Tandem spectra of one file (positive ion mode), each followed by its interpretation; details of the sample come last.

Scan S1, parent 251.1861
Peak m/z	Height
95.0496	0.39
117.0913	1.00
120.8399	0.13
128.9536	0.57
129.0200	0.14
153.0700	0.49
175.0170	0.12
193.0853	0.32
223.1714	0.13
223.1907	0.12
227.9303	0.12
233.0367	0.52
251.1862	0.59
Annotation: Precursor loses CO to 223.1907. Low-mass fragments fit 117.0913 C6H13O2+. No formula scored well. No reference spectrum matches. Observed at 2.9 min.

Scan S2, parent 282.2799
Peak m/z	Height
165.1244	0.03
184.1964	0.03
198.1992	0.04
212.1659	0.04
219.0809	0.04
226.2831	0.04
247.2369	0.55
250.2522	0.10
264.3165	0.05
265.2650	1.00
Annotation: Ion formula probably C18H36NO+. Much of the strong signal is not assigned to this ion. Observed at 2.9 min.

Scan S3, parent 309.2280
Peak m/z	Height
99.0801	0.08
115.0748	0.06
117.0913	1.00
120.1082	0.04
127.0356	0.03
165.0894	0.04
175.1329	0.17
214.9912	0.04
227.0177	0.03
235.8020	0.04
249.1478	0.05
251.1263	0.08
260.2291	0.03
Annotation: Tentatively PPG (5), CC(O)COC(C)COC(C)COC(C)COC(C)CO (C15H32O6, [M+H]+). A better scan would help confirm this. Confidence 0.53. Observed at 2.9 min.
Structure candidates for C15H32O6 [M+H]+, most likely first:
PPG (5), CC(O)COC(C)COC(C)COC(C)COC(C)CO: 53%
CC(O)COC(C)COCC(C)OCC(C)OCC(C)O: 4%
CC(O)COCC(C)OC(C)COCC(C)OC(C)CO: 4%
none of these: 39%
Annotated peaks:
99.0801 C6H11O+
115.0748 C6H11O2+
117.0913 C6H13O2+
175.1329 C9H19O3+

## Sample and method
Sample origin: Homo sapiens
Mass spectrometer: LTQ Orbitrap Velos
Study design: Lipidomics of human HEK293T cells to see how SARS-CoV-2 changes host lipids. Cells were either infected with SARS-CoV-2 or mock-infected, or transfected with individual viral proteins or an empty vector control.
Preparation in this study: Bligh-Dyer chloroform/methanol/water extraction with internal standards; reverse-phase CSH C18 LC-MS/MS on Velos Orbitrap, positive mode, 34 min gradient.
Sample metadata: treatment: mock infection; material: cells; strain: HEK293T-ACE2
Study: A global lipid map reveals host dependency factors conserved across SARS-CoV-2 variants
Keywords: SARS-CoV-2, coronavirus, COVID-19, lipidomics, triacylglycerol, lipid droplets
